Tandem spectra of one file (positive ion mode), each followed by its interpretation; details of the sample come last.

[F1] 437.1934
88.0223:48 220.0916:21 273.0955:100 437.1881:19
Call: Best ion formula, uncertain: C24H30NaO6+. A better scan would help confirm this. Some main peaks are unassigned, so the spectrum may be mixed. Observed at 10.0 min.

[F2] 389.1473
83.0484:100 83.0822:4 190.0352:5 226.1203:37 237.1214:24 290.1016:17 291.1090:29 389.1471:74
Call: Best ion formula, uncertain: C21H22N2NaO4+. This ion alone may not settle the call. Observed at 9.7 min.
Fragment ions: 83.0484 C5H7O+; 226.1203 C13H17NNaO+ (loss of C8H5NO3); 290.1016 C16H15N2NaO2+•; 291.1090 C16H16N2NaO2+ (loss of C5H6O2); 389.1471 C21H22N2NaO4+ (precursor)

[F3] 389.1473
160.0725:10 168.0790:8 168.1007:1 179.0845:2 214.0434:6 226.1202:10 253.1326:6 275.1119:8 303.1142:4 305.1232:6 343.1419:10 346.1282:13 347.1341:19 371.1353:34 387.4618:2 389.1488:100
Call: Best ion formula, uncertain: C21H22N2NaO4+. Observed at 9.6 min.
Fragment ions: 160.0725 C8H11NNaO+; 168.0790 C10H11NNa+; 179.0845 C14H11+; 226.1202 C13H17NNaO+ (loss of C8H5NO3); 253.1326 C16H17N2O+ (loss of C5H5NaO3); 275.1119 C13H18NNaO4+•; 343.1419 C20H20N2NaO2+ (loss of CH2O2); 346.1282 C19H19N2NaO3+•; 371.1353 C21H20N2NaO3+ (loss of H2O); 389.1488 C21H22N2NaO4+ (precursor)

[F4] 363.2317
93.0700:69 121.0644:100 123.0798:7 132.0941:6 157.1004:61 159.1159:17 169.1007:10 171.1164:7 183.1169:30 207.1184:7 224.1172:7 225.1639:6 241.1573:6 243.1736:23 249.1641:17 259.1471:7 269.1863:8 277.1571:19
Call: Best ion formula, uncertain: C25H31O2+. Observed at 10.0 min.
Fragment ions: 93.0700 C7H9+; 121.0644 C8H9O+; 123.0798 C8H11O+; 157.1004 C12H13+; 159.1159 C12H15+; 169.1007 C13H13+ (loss of C12H18O2); 171.1164 C13H15+ (loss of C12H16O2); 183.1169 C14H15+ (loss of C11H16O2); 225.1639 C17H21+ (loss of C8H10O2); 241.1573 C17H21O+ (loss of C8H10O); 243.1736 C17H23O+ (loss of C8H8O); 249.1641 C19H21+ (loss of C6H10O2); 259.1471 C20H19+ (loss of C5H12O2); 277.1571 C20H21O+ (loss of C5H10O)

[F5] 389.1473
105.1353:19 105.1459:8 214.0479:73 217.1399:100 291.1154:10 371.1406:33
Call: The ion is C21H22N2NaO4+. This ion alone may not settle the call. Observed at 9.9 min.

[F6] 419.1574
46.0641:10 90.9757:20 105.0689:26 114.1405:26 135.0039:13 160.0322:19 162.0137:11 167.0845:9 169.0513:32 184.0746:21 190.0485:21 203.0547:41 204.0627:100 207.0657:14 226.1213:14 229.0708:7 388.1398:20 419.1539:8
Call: Best ion formula, uncertain: C22H24N2NaO5+. Observed at 9.8 min.
Fragment ions: 46.0641 C2H8N+; 105.0689 C8H9+; 135.0039 C2H3N2O5+; 167.0845 C13H11+; 169.0513 C11H7NO+•; 184.0746 C12H10NO+; 203.0547 C9H10NNaO3+•; 204.0627 C9H11NNaO3+; 207.0657 C11H11O4+; 226.1213 C15H16NO+ (loss of C7H8NNaO4); 388.1398 C21H21N2NaO4+•; 419.1539 C22H24N2NaO5+ (precursor)

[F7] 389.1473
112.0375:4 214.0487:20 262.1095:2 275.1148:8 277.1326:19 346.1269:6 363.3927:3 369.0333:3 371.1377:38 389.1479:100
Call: Best ion formula, uncertain: C21H22N2NaO4+. A better scan would help confirm this. Observed at 9.5 min.
Fragment ions: 112.0375 C3H7NNaO2+; 214.0487 C12H8NO3+ (loss of C9H14NNaO); 275.1148 C16H16N2NaO+ (loss of C5H6O3); 277.1326 C18H17N2O+ (loss of C3H5NaO3); 346.1269 C19H19N2NaO3+•; 371.1377 C21H20N2NaO3+ (loss of H2O); 389.1479 C21H22N2NaO4+ (precursor)

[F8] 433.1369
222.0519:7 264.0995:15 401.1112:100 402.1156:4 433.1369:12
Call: Best ion formula, uncertain: C22H22N2NaO6+. Observed at 9.5 min.
Fragment ions: 222.0519 C12H9NNaO2+; 264.0995 C15H15NNaO2+ (loss of C7H7NO4); 401.1112 C21H18N2NaO5+ (loss of CH4O); 433.1369 C22H22N2NaO6+ (precursor)

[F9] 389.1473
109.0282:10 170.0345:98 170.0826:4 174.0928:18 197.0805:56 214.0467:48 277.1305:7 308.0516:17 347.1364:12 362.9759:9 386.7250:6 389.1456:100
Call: Likely formula C21H22N2O4 ([M+Na]+, ion C21H22N2NaO4+). This ion alone may not settle the call. Observed at 9.7 min.
Fragment ions: 109.0282 C6H5O2+; 170.0345 C9H7NaO2+•; 197.0805 C10H13O4+ (loss of C11H9N2Na); 214.0467 C10H9NNaO3+ (loss of C11H13NO); 277.1305 C16H18N2NaO+ (loss of C5H4O3); 347.1364 C19H20N2NaO3+ (loss of C2H2O); 389.1456 C21H22N2NaO4+ (precursor)

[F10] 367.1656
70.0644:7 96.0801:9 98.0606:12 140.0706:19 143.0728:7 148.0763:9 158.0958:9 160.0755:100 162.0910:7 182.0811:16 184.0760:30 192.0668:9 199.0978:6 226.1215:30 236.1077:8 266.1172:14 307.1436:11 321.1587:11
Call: Mass differences fit C2H4O2 to 307.1436. Tentative formulas, best first: C21H23N2O4+ (score 0.88, explains 85%). Top candidate: [M+H]+ of C21H22N2O4. If C21H23N2O4+: peaks explained: 321.1587 C20H21N2O2+, 307.1436 C19H19N2O2+, 266.1172 C17H16NO2+, 236.1077 C16H14NO+, 226.1215 C15H16NO+, 184.0760 C12H10NO+, 182.0811 C9H12NO3+, 162.0910 C10H12NO+, 160.0755 C10H10NO+, 158.0958 C11H12N+, 148.0763 C9H10NO+, 140.0706 C7H10NO2+, 98.0606 C5H8NO+, 96.0801 C6H10N+, 70.0644 C4H8N+. Observed at 9.8 min.

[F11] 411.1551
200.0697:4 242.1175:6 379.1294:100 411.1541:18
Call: Best ion formula, uncertain: C22H23N2O6+. This ion alone may not settle the call. Observed at 9.5 min.
Fragment ions: 200.0697 C12H10NO2+; 242.1175 C15H16NO2+ (loss of C7H7NO4); 379.1294 C21H19N2O5+ (loss of CH4O); 411.1541 C22H23N2O6+ (precursor)

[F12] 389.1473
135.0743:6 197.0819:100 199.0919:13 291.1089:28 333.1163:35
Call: The ion is C21H22N2NaO4+. This ion alone may not settle the call. Observed at 9.8 min.

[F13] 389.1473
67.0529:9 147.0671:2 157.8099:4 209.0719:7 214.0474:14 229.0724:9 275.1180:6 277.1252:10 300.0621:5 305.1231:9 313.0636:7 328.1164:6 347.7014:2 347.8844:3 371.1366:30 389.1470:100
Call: Best ion formula, uncertain: C21H22N2NaO4+. A better scan would help confirm this. Observed at 9.5 min.
Fragment ions: 214.0474 C10H9NNaO3+ (loss of C11H13NO); 229.0724 C14H10N2Na+ (loss of C7H12O4); 275.1180 C18H15N2O+ (loss of C3H7NaO3); 300.0621 C17H11NNaO3+ (loss of C4H11NO); 328.1164 C19H17N2NaO2+•; 371.1366 C21H20N2NaO3+ (loss of H2O); 389.1470 C21H22N2NaO4+ (precursor)

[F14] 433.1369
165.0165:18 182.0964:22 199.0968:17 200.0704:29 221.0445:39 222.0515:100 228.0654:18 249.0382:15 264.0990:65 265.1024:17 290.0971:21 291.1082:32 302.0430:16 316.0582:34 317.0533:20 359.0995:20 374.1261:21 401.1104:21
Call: Best ion formula, uncertain: C22H22N2NaO6+. A better scan would help confirm this. Observed at 9.5 min.
Fragment ions: 165.0165 C6H6NaO4+; 182.0964 C13H12N+; 199.0968 C10H15O4+; 200.0704 C12H10NO2+; 221.0445 C11H9O5+; 222.0515 C12H9NNaO2+; 228.0654 C13H10NO3+; 249.0382 C12H9O6+ (loss of C10H13N2Na); 264.0990 C15H15NNaO2+ (loss of C7H7NO4); 302.0430 C16H9NNaO4+ (loss of C6H13NO2); 316.0582 C17H11NNaO4+ (loss of C5H11NO2); 317.0533 C16H10N2NaO4+ (loss of C6H12O2); 359.0995 C19H16N2NaO4+ (loss of C3H6O2); 374.1261 C22H18N2O4+•; 401.1104 C21H18N2NaO5+ (loss of CH4O)

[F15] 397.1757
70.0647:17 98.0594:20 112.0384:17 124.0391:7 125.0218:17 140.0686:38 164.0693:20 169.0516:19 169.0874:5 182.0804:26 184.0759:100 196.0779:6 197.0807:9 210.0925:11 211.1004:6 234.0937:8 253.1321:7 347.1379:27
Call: Low-mass fragments fit 124.0391 C6H6NO2+, 70.0647 C4H8N+. Often a marker: 70.0647 (proline immonium); isomers are possible. Observed at 9.8 min.

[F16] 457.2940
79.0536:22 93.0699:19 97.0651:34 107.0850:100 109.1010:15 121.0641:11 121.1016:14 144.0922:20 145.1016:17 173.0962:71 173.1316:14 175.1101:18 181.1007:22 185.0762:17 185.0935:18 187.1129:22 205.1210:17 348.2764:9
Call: Best ion formula, uncertain: C28H41O5+. Observed at 9.7 min.
Fragment ions: 79.0536 C6H7+; 93.0699 C7H9+; 97.0651 C6H9O+; 107.0850 C8H11+; 109.1010 C8H13+; 121.0641 C8H9O+; 121.1016 C9H13+; 144.0922 C11H12+•; 145.1016 C11H13+; 173.0962 C12H13O+; 173.1316 C13H17+; 181.1007 C14H13+

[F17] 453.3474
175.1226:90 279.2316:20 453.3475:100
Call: Best ion formula, uncertain: C29H45N2O2+. Observed at 10.2 min.
Fragment ions: 175.1226 C11H15N2+; 279.2316 C18H31O2+ (loss of C11H14N2); 453.3475 C29H45N2O2+ (precursor)

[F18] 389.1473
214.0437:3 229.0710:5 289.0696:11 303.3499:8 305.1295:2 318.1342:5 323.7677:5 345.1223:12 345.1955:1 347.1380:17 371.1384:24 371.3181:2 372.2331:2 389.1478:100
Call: Best ion formula, uncertain: C21H22N2NaO4+. A better scan would help confirm this. Observed at 9.6 min.

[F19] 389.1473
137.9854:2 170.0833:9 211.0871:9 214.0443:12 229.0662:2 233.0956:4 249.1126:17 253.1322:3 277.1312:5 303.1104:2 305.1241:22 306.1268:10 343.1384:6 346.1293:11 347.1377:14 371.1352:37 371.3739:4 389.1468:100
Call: Best ion formula, uncertain: C21H22N2NaO4+. A better scan would help confirm this. Observed at 9.6 min.
Fragment ions: 170.0833 C11H10N2+•; 211.0871 C13H11N2O+ (loss of C8H11NaO3); 233.0956 C17H13O+ (loss of C4H9N2NaO3); 249.1126 C14H17O4+ (loss of C7H5N2Na); 253.1322 C16H17N2O+ (loss of C5H5NaO3); 277.1312 C16H18N2NaO+ (loss of C5H4O3); 303.1104 C17H16N2NaO2+ (loss of C4H6O2); 371.1352 C21H20N2NaO3+ (loss of H2O); 389.1468 C21H22N2NaO4+ (precursor)

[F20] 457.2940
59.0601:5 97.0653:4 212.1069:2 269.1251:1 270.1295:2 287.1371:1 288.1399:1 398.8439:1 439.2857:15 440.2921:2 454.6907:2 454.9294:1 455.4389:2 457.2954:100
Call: Best ion formula, uncertain: C28H41O5+. Observed at 9.7 min.
Fragment ions: 97.0653 C6H9O+; 439.2857 C28H39O4+ (loss of H2O); 440.2921 C28H40O4+•; 457.2954 C28H41O5+ (precursor)
Candidates for C28H40O5 [M+H]+, with the chance of each: 0.04 CC(=O)C12C(O)CC3C(CCC4=CC(=O)CCC43C)C1CC1OC3(CCC(C)CO3)C(C)C12; 0.03 CC(C)C(C)C=CC(C)C1CCC2(OO)C3=CC(=O)C4=CC(=O)CCC4(C)C3(O)CCC12C; 0.03 CC(C)C(C)C=CC(C)C1CCC2(OO)C1(C)CCC13OC12CC(=O)C1=CC(=O)CCC13C; 0.90 something else

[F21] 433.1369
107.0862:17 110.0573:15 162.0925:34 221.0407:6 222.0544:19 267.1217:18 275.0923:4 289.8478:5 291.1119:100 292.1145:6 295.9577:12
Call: Likely formula C22H22N2O6 ([M+Na]+, ion C22H22N2NaO6+). A better scan would help confirm this. Observed at 9.8 min.
Fragment ions: 107.0862 C8H11+; 110.0573 C4H9NNaO+; 221.0407 C9H10NaO5+; 222.0544 C14H8NO2+; 267.1217 C14H19O5+ (loss of C8H3N2NaO); 275.0923 C15H15O5+ (loss of C7H7N2NaO); 291.1119 C18H15N2O2+ (loss of C4H7NaO4)

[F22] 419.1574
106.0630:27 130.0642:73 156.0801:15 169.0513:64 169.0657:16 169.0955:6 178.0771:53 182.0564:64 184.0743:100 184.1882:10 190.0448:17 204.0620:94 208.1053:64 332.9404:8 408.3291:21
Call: Low-mass fragments fit 156.0801 C11H10N+, 130.0642 C9H8N+. Often a marker: 130.0642 (indole methylene); isomers are possible. Observed at 9.9 min.

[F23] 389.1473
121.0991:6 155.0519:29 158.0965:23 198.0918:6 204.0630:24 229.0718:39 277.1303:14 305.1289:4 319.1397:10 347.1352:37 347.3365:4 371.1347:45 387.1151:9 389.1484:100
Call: Best ion formula, uncertain: C21H22N2NaO4+. A better scan would help confirm this. Observed at 9.6 min.
Fragment ions: 158.0965 C11H12N+; 198.0918 C13H12NO+ (loss of C8H10NNaO3); 204.0630 C9H11NNaO3+ (loss of C12H11NO); 277.1303 C16H18N2NaO+ (loss of C5H4O3); 305.1289 C19H17N2O2+ (loss of C2H5NaO2); 319.1397 C18H20N2NaO2+ (loss of C3H2O2); 347.1352 C19H20N2NaO3+ (loss of C2H2O); 371.1347 C21H20N2NaO3+ (loss of H2O); 389.1484 C21H22N2NaO4+ (precursor)

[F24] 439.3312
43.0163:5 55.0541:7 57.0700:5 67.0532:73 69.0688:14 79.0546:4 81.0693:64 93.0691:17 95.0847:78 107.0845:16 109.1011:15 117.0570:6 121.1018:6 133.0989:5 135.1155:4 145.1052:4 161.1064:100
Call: Best ion formula, uncertain: C28H43N2O2+. Observed at 10.1 min.
Fragment ions: 55.0541 C4H7+; 57.0700 C4H9+; 67.0532 C5H7+; 79.0546 C6H7+; 81.0693 C6H9+; 93.0691 C7H9+; 95.0847 C7H11+; 107.0845 C8H11+; 109.1011 C8H13+; 121.1018 C9H13+; 161.1064 C10H13N2+

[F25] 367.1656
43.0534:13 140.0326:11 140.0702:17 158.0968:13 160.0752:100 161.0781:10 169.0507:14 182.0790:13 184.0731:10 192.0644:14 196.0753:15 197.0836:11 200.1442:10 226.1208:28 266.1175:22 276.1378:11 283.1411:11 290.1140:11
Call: Best ion formula, uncertain: C21H23N2O4+. Observed at 10.0 min.
Fragment ions: 43.0534 C3H7+; 140.0702 C7H10NO2+; 158.0968 C11H12N+; 160.0752 C10H10NO+; 192.0644 C10H10NO3+ (loss of C11H13NO); 196.0753 C13H10NO+ (loss of C8H13NO3); 197.0836 C13H11NO+•; 266.1175 C17H16NO2+ (loss of C4H7NO2); 276.1378 C19H18NO+ (loss of C2H5NO3)

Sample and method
Source: Aspergillus section Flavi
Mass spectrometer: Agilent Quadrupole Time-of-Flight LC/MS
This injection: material: agar culture plugs; time: 7 days; extract: isopropanol:ethyl acetate (1:3) with 1% formic acid; medium: Czapek yeast agar (CYA)
Dataset: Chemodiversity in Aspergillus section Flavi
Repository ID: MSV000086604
